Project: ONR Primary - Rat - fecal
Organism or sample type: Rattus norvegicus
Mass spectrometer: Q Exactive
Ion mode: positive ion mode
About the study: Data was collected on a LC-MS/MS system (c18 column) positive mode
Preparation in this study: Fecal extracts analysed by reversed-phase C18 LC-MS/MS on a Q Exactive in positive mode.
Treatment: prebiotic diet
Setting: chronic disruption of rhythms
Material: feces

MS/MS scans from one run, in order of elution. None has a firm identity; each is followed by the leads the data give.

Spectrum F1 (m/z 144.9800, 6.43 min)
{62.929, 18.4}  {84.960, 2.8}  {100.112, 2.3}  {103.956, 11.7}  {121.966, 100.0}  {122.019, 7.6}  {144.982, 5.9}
Reads as inorganic or metal-containing ion. Confidence 0.80.

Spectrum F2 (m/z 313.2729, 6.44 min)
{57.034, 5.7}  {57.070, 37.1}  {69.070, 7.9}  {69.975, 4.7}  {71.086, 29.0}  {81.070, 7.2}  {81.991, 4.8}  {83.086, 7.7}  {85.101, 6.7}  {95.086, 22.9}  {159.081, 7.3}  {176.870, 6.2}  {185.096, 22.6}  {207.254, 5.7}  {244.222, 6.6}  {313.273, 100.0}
Likely the lipid MG 16:0 (C19H38O4, [M+H-H2O]+). Confidence 0.74.
Annotated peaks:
- 57.034: C3H5O+
- 57.070: C4H9+
- 69.070: C5H9+
- 71.086: C5H11+
- 81.070: C6H9+
- 83.086: C6H11+
- 85.101: C6H13+
- 95.086: C7H11+
- 313.273: precursor

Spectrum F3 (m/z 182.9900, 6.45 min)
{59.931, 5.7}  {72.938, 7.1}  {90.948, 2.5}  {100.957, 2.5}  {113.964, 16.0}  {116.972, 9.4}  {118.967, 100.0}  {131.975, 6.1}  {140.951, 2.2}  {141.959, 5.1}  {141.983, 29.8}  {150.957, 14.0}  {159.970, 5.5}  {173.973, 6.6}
Reads as inorganic or metal-containing ion. Confidence 0.80.

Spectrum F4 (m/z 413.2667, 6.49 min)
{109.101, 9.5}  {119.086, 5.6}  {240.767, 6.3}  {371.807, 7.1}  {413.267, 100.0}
Tentative composition C24H38NaO4+. Confidence 0.75.
Annotated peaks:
- 109.101: C8H13+
- 119.086: C9H11+
- 413.267: precursor

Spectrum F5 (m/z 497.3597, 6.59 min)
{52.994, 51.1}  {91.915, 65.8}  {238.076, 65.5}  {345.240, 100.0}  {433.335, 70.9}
Tentative composition C30H50NaO4+. This scan alone may not settle the call.

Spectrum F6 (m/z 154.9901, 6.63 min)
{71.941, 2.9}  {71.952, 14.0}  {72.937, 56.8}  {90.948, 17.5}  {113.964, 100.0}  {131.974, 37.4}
Reads as inorganic or metal-containing ion. Confidence 0.80.

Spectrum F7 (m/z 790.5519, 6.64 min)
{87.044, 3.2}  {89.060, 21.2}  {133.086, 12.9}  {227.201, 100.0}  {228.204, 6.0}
Likely CCCCCCCCCCCC(=O)OCCOCCOCCOCCOCCOCCOCCOCCOCCOCCOCCOCCOCCO or a close isomer (C38H76O15, [M+NH4]+). Likely class: Fatty Acyls. Confidence 0.73.
Annotated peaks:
- 89.060: C4H9O2+
- 133.086: C6H13O3+
- 227.201: C14H27O2+
Candidates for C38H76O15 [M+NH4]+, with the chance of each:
- CCCCCCCCCCCC(=O)OCCOCCOCCOCCOCCOCCOCCOCCOCCOCCOCCOCCOCCO, p=73%
- not listed, p=27%

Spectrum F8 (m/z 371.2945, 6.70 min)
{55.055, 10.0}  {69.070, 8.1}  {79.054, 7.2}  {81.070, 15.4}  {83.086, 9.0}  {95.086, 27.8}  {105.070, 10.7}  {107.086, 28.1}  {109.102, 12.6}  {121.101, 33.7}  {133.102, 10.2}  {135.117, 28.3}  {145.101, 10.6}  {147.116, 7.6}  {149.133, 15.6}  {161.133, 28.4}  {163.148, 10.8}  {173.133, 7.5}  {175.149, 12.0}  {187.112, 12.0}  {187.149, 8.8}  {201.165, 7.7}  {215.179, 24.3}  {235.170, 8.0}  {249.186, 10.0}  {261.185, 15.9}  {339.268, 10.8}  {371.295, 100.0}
Likely Methyl Deoxycholate, COC(=O)CCC(C)C1CCC2C3CCC4CC(O)CCC4(C)C3CC(O)C12C or a close isomer (C25H42O4, [M+H-2H2O]+). Likely class: Steroids and steroid derivatives. Confidence 0.71.
Annotated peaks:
- 55.055: C4H7+
- 69.070: C5H9+
- 79.054: C6H7+
- 81.070: C6H9+
- 83.086: C6H11+
- 95.086: C7H11+
- 105.070: C8H9+
- 107.086: C8H11+
- 109.102: C8H13+
- 121.101: C9H13+
- 133.102: C10H13+
- 135.117: C10H15+
- 145.101: C11H13+
- 147.116: C11H15+
- 149.133: C11H17+
- 161.133: C12H17+
- 163.148: C12H19+
- 173.133: C13H17+
- 175.149: C13H19+
- 187.112: C13H15O+
- 187.149: C14H19+
- 215.179: C16H23+
- 235.170: C15H23O2+
- 249.186: C16H25O2+
- 261.185: C17H25O2+
- 339.268: C24H35O+ loss of CH4O
- 371.295: precursor
Candidates, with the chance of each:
- Methyl Deoxycholate, COC(=O)CCC(C)C1CCC2C3CCC4CC(O)CCC4(C)C3CC(O)C12C as [M+H-2H2O]+, p=18%
- CC(CC(C)C1CCC2C3C(O)CC4CC(O)CCC4(C)C3CCC12C)C(=O)O as [M+H-2H2O]+, p=7%
- COC(=O)CCC(C)C1CCC2C3CCC4CC(O)CCC4(C)C3C(O)CC12C as [M+H-2H2O]+, p=7%
- CC(CCC(=O)O)C1CCC2C3C(O)C(C)C4CC(O)CCC4(C)C3CCC12C as [M+H-2H2O]+, p=4%
- COC(=O)CCC(C)C1CCC2C3CCC4C=CCCC4(C)C3CC(O)C12C as [M+H-H2O]+, p=4%
- not listed, p=60%

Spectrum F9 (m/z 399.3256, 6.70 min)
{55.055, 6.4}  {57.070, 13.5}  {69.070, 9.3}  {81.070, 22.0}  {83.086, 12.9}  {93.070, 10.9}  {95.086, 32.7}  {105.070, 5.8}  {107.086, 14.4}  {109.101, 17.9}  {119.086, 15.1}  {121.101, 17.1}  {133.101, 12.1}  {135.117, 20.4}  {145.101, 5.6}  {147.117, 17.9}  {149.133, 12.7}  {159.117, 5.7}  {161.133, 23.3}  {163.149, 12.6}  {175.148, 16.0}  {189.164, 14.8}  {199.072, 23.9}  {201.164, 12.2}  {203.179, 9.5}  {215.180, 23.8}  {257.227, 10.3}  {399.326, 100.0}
Ion C27H43O2+, likely [M+H-2H2O]+ of C27H46O4; structure open. Likely class: Steroids and steroid derivatives. Confidence 0.73.
Annotated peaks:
- 55.055: C4H7+
- 57.070: C4H9+
- 69.070: C5H9+
- 81.070: C6H9+
- 83.086: C6H11+
- 93.070: C7H9+
- 95.086: C7H11+
- 105.070: C8H9+
- 107.086: C8H11+
- 109.101: C8H13+
- 119.086: C9H11+
- 121.101: C9H13+
- 133.101: C10H13+
- 135.117: C10H15+
- 145.101: C11H13+
- 147.117: C11H15+
- 149.133: C11H17+
- 159.117: C12H15+
- 161.133: C12H17+
- 163.149: C12H19+
- 175.148: C13H19+
- 189.164: C14H21+
- 201.164: C15H21+
- 203.179: C15H23+
- 215.180: C16H23+
- 257.227: C19H29+
- 399.326: precursor
Candidates, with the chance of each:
- 3beta,7beta-Dihydroxy-5beta-cholestan-26-oic acid, CC(CCCC(C)C1CCC2C3C(O)CC4CC(O)CCC4(C)C3CCC12C)C(=O)O as [M+H-2H2O]+, p=21%
- 3-hydroxy-5-cholestenoic acid, CC(CCCC(C)C1CCC2C3CC=C4CC(O)CCC4(C)C3CCC12C)C(=O)O as [M+H-H2O]+, p=20%
- not listed, p=59%

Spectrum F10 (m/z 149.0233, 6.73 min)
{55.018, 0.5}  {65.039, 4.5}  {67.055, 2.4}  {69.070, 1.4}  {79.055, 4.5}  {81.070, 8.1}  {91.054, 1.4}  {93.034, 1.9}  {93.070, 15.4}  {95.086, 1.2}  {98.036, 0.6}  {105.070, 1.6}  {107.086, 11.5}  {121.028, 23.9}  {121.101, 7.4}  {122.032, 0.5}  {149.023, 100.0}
Ion formula C8H5O3+; adduct and structure open.

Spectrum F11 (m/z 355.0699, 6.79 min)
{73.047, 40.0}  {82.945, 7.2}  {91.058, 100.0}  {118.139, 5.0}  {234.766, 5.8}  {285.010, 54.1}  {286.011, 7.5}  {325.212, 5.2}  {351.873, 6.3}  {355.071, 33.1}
Reads as siloxane background ion. Confidence 0.95.

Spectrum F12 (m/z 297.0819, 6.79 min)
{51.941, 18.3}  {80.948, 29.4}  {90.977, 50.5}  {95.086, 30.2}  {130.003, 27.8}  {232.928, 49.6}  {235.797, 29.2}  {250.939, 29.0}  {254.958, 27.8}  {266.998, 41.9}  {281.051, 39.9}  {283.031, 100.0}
Reads as metal adduct ion. This scan alone may not settle the call. Confidence 0.71.

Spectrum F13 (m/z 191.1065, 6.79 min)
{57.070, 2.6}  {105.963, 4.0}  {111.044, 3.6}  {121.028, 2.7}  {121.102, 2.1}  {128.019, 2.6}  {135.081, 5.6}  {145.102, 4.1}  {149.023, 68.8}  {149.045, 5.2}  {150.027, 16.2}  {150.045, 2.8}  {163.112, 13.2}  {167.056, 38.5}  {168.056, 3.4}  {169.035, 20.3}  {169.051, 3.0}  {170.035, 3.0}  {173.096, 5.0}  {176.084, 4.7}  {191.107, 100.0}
Tentative composition C12H15O2+. This scan alone may not settle the call.

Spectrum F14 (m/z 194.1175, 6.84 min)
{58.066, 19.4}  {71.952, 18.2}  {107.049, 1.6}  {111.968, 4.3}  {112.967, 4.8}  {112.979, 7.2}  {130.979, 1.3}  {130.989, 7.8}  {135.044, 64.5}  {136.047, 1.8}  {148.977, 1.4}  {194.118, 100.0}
Ion C11H16NO2+, likely [M]+ of C11H16NO2; structure open. Confidence 0.81.
Annotated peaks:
- 58.066: C3H8N+
- 135.044: C8H7O2+ loss of C3H9N
- 194.118: precursor
Candidates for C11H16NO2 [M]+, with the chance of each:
- (4-carboxyphenyl)methyl-trimethylazanium, C[N+](C)(C)Cc1ccc(C(=O)O)cc1, p=48%
- (3-carboxyphenyl)methyl-trimethylazanium, C[N+](C)(C)Cc1cccc(C(=O)O)c1, p=3%
- not listed, p=49%

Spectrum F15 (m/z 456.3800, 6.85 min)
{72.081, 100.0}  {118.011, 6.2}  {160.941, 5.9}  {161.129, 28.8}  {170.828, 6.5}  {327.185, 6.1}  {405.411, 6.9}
Tentative composition C25H50N3O4+. Confidence 0.53.
Annotated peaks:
- 72.081: C4H10N+
- 161.129: C7H17N2O2+

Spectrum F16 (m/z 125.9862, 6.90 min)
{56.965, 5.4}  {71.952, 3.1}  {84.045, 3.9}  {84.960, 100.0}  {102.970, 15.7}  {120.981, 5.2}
Probably not a sample metabolite as such: calcium adduct ion, CaC3H4NO2+. Confidence 0.65.

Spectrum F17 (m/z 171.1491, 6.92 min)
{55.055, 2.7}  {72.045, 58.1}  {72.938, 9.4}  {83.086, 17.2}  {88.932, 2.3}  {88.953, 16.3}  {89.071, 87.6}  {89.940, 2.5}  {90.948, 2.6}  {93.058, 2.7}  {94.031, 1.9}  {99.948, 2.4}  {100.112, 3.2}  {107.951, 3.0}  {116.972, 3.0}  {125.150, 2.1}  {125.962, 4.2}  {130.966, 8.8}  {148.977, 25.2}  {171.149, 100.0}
[M+H]+ of C9H18N2O; best candidate, uncertain: 3-Cyclohexyl-1,1-dimethylurea, CN(C)C(=O)NC1CCCCC1. Confidence 0.58.
Annotated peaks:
- 72.045: C3H6NO+ loss of C6H13N
- 83.086: C6H11+ loss of C3H8N2O
- 89.071: C3H9N2O+ loss of C6H10
- 171.149: precursor
Candidates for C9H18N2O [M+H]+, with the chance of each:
- 3-Cyclohexyl-1,1-dimethylurea, CN(C)C(=O)NC1CCCCC1, p=58%
- not listed, p=42%

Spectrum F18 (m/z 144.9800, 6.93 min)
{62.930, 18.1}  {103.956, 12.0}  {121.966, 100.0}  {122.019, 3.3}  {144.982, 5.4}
Reads as inorganic or metal-containing ion. Confidence 0.80.

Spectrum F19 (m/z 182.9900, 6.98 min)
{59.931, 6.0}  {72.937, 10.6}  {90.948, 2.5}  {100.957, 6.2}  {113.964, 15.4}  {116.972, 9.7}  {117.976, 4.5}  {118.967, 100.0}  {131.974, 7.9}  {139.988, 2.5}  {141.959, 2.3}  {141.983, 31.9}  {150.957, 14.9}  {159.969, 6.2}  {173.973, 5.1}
Reads as inorganic or metal-containing ion. Confidence 0.80.
